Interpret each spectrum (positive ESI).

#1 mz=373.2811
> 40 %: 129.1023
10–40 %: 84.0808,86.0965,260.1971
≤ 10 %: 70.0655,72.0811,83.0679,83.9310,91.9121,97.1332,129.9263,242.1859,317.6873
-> Tentatively Lys-Ile-Leu, CCC(C)C(NC(=O)C(N)CCCCN)C(=O)NC(CC(C)C)C(=O)O or a related isomer (C18H36N4O4, [M+H]+). Likely class: Polypeptides. Observed at 173 s.
Fragment ions: 70.0655 C4H8N+; 84.0808 C5H10N+; 86.0965 C5H12N+; 129.1023 C6H13N2O+; 242.1859 C12H24N3O2+; 260.1971 C12H26N3O3+

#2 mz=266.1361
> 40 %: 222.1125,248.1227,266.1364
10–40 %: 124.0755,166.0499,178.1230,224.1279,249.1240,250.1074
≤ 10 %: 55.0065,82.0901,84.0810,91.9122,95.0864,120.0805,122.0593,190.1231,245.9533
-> Composition C12H21NNaO4+; not identified further. A better scan would help confirm this. Observed at 173 s.

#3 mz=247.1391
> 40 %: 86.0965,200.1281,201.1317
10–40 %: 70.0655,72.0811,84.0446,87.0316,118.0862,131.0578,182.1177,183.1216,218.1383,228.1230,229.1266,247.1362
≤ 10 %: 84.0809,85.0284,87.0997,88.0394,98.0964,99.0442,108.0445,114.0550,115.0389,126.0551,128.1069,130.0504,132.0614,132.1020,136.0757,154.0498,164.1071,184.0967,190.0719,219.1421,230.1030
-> Fragments with one fitting formula: 130.0504 C5H8NO3+, 118.0862 C5H12NO2+, 88.0394 C3H6NO2+, 86.0965 C5H12N+, 84.0809 C5H10N+, 84.0446 C4H6NO+, 72.0811 C4H10N+, 70.0655 C4H8N+. Often a marker: 86.0965 (leucine or isoleucine immonium); isomers are possible. Observed at 27 s.

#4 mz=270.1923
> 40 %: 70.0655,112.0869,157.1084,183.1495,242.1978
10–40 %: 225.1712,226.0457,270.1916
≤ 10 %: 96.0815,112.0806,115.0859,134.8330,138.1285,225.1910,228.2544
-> Ion formula probably C12H24N5O2+. Likely class: Carboxylic acids and derivatives. Observed at 108 s.
Fragment ions: 70.0655 C4H8N+; 96.0815 C6H10N+; 112.0869 C5H10N3+; 115.0859 C5H11N2O+; 138.1285 C9H16N+; 157.1084 C6H13N4O+; 183.1495 C10H19N2O+ (loss of C2H5N3O); 225.1712 C11H21N4O+ (loss of CH3NO); 242.1978 C11H24N5O+ (loss of CO); 270.1916 C12H24N5O2+ (precursor)
Ranked candidates: cyclo(L-Leu-Arg), CC(C)CC1NC(=O)C(CCCNC(=N)N)NC1=O as [M+H]+ (0.08); CCC(C)C(NC(=O)C(N)CCCN=C(N)N)C(=O)O as [M+H-H2O]+ (0.05); other (0.87)

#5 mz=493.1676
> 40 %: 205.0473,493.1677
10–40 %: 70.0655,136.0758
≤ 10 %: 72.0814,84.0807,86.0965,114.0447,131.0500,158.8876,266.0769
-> Fragments with one fitting formula: 136.0758 C8H10NO+, 86.0965 C5H12N+, 84.0807 C5H10N+, 72.0814 C4H10N+, 70.0655 C4H8N+. Often a marker: 136.0758 (tyrosine immonium); isomers are possible. Observed at 145 s.

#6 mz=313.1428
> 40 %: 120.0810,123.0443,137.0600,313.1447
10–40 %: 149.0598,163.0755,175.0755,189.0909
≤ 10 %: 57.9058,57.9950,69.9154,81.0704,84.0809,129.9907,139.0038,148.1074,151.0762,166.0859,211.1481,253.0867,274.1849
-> Fragments with one fitting formula: 137.0600 C8H9O2+, 123.0443 C7H7O2+, 120.0810 C8H10N+, 84.0809 C5H10N+, 81.0704 C6H9+. Often a marker: 120.0810 (phenylalanine immonium); isomers are possible. Observed at 188 s.

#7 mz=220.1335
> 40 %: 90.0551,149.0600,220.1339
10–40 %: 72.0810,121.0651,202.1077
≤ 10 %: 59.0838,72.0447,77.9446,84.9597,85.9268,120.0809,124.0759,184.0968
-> Ion formula probably C13H18NO2+. Observed at 46 s.
Fragment ions: 72.0447 C3H6NO+; 72.0810 C4H10N+; 90.0551 C3H8NO2+; 120.0809 C8H10N+; 121.0651 C8H9O+ (loss of C5H9NO); 124.0759 C7H10NO+ (loss of C6H8O); 149.0600 C9H9O2+ (loss of C4H9N); 220.1339 C13H18NO2+ (precursor)

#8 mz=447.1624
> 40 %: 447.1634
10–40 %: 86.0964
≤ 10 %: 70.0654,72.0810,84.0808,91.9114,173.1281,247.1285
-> Fragments with one fitting formula: 86.0964 C5H12N+, 84.0808 C5H10N+, 72.0810 C4H10N+, 70.0654 C4H8N+. Often a marker: 86.0964 (leucine or isoleucine immonium), 84.0808 (lysine or pipecolate immonium), 70.0654 (proline immonium); isomers are possible. Observed at 151 s.

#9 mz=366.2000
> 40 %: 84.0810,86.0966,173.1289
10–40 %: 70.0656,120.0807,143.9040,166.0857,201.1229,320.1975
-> Tentatively Ser-Leu-Phe, CC(C)CC(NC(=O)C(N)CO)C(=O)NC(Cc1ccccc1)C(=O)O or a related isomer (C18H27N3O5, [M+H]+). Likely class: Polypeptides. Observed at 182 s.
Fragment ions: 70.0656 C4H8N+; 84.0810 C5H10N+; 86.0966 C5H12N+; 120.0807 C8H10N+; 166.0857 C9H12NO2+; 173.1289 C8H17N2O2+; 201.1229 C9H17N2O3+; 320.1975 C17H26N3O3+ (loss of CH2O2)
Ranked candidates for C18H27N3O5 [M+H]+: Ser-Leu-Phe, CC(C)CC(NC(=O)C(N)CO)C(=O)NC(Cc1ccccc1)C(=O)O (0.26); Ser-Ile-Phe, CCC(C)C(NC(=O)C(N)CO)C(=O)NC(Cc1ccccc1)C(=O)O (0.07); other (0.67)

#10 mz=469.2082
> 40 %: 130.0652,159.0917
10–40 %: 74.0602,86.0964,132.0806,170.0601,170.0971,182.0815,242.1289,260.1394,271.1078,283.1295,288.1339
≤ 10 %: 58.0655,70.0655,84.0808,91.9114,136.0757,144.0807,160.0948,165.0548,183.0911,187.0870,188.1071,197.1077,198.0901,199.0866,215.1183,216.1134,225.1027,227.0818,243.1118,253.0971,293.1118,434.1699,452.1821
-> Likely CC(O)C(NC(=O)C(N)Cc1c[nH]c2ccccc12)C(=O)NC(Cc1ccc(O)cc1)C(=O)O or a close isomer (C24H28N4O6, [M+H]+). Likely class: Polypeptides. Observed at 167 s.
Fragment ions: 74.0602 C3H8NO+; 84.0808 C5H10N+; 86.0964 C5H12N+; 130.0652 C9H8N+; 132.0806 C9H10N+; 136.0757 C8H10NO+; 144.0807 C10H10N+; 159.0917 C10H11N2+; 165.0548 C9H9O3+; 170.0601 C11H8NO+; 170.0971 C12H12N+; 182.0815 C9H12NO3+; 187.0870 C11H11N2O+; 197.1077 C13H13N2+; 199.0866 C12H11N2O+; 215.1183 C13H15N2O+; 216.1134 C12H14N3O+; 242.1289 C14H16N3O+; 260.1394 C14H18N3O2+; 271.1078 C15H15N2O3+; 283.1295 C13H19N2O5+; 288.1339 C15H18N3O3+
Ranked candidates for C24H28N4O6 [M+H]+: CC(O)C(NC(=O)C(N)Cc1c[nH]c2ccccc12)C(=O)NC(Cc1ccc(O)cc1)C(=O)O (0.75); other (0.25)

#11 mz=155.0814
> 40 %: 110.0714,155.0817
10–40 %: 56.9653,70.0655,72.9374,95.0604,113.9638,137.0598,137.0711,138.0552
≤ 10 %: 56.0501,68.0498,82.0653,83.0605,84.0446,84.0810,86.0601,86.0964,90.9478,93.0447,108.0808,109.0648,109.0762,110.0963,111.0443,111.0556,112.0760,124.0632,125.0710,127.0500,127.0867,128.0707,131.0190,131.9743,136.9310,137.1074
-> Likely formula C7H10N2O2 ([M+H]+, ion C7H11N2O2+). Observed at 27 s.

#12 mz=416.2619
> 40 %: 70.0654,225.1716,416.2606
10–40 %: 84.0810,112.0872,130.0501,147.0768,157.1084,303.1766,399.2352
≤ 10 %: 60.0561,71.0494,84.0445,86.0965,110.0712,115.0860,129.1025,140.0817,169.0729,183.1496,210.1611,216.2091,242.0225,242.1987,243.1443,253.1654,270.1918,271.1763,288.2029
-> Likely formula C17H33N7O5 ([M+H]+, ion C17H34N7O5+). Likely class: Polypeptides. Observed at 22 s.
Fragment ions: 70.0654 C4H8N+; 71.0494 C4H7O+; 84.0445 C4H6NO+; 84.0810 C5H10N+; 86.0965 C5H12N+; 110.0712 C5H8N3+; 112.0872 C5H10N3+; 115.0860 C5H11N2O+; 129.1025 C6H13N2O+; 130.0501 C5H8NO3+; 140.0817 C6H10N3O+; 147.0768 C5H11N2O3+; 157.1084 C6H13N4O+; 169.0729 C6H9N4O2+; 183.1496 C10H19N2O+; 225.1716 C11H21N4O+; 243.1443 C10H19N4O3+; 253.1654 C12H21N4O2+; 270.1918 C12H24N5O2+; 271.1763 C12H23N4O3+; 288.2029 C12H26N5O3+; 303.1766 C11H23N6O4+; 399.2352 C17H31N6O5+ (loss of NH3); 416.2606 C17H34N7O5+ (precursor)
Ranked candidates for C17H33N7O5 [M+H]+: Arg-Ile-Gln, CCC(C)C(NC(=O)C(N)CCCN=C(N)N)C(=O)NC(CCC(N)=O)C(=O)O (0.18); Arg-Leu-Gln, CC(C)CC(NC(=O)C(N)CCCN=C(N)N)C(=O)NC(CCC(N)=O)C(=O)O (0.09); other (0.73)

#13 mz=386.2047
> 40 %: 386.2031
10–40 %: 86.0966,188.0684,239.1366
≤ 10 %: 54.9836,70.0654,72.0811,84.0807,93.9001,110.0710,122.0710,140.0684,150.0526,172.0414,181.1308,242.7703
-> Likely formula C19H29N3O4 ([M+Na]+, ion C19H29N3NaO4+). A better scan would help confirm this. Observed at 169 s.
Fragment ions: 70.0654 C4H8N+; 72.0811 C4H10N+; 84.0807 C5H10N+; 86.0966 C5H12N+; 110.0710 C5H8N3+; 122.0710 C6H8N3+; 140.0684 C5H11NNaO2+; 150.0526 C6H9NNaO2+; 181.1308 C8H18N2NaO+; 188.0684 C9H11NNaO2+; 239.1366 C10H20N2NaO3+; 386.2031 C19H29N3NaO4+ (precursor)
Ranked candidates for C19H29N3O4 [M+Na]+: Val-Val-Phe, CC(C)C(N)C(=O)NC(C(=O)NC(Cc1ccccc1)C(=O)O)C(C)C (0.39); other (0.61)

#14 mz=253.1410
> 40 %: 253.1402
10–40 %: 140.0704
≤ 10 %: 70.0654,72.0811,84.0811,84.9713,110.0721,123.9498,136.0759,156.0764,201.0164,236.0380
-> Fragments with one fitting formula: 156.0764 C6H10N3O2+, 84.0811 C5H10N+, 72.0811 C4H10N+, 70.0654 C4H8N+. Often a marker: 84.0811 (lysine or pipecolate immonium), 70.0654 (proline immonium); isomers are possible. Observed at 161 s.

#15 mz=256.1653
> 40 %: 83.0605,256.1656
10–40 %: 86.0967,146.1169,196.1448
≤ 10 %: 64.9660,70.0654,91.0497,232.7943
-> Ion formula probably C12H22N3O3+. Likely class: Carboxylic acids and derivatives. Observed at 123 s.
Fragment ions: 70.0654 C4H8N+; 83.0605 C4H7N2+; 86.0967 C5H12N+; 91.0497 C2H7N2O2+; 146.1169 C7H16NO2+; 196.1448 C10H18N3O+ (loss of C2H4O2); 256.1656 C12H22N3O3+ (precursor)
Ranked candidates for C12H21N3O3 [M+H]+: COC(=O)C(CC(C)C)NC(=O)C1CCC(N)=N1 (in silico) (0.10); CCC(C)C(NC(=O)C1CCC(N)=N1)C(=O)OC (in silico) (0.04); other (0.86)

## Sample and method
Sample origin: Mus musculus
Acquired on: Q Exactive
Preparation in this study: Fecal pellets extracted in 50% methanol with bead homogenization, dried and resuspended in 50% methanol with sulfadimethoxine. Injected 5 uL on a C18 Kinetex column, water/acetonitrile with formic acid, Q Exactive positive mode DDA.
Sample metadata: social defeat: SHC; setting: chronic disruption of rhythms; treatment: heat-killed Mycobacterium vaccae immunization (vs vehicle); strain: C57BL/6N; latitude and longitude as deposited: 40.10 N, 107.25 W; material: feces; time: day -1; method: C18 reverse phase, positive mode, Q Exactive
Project: ONR Primary - Stool
Tags: GNPS, stool, sleep, metabolomics
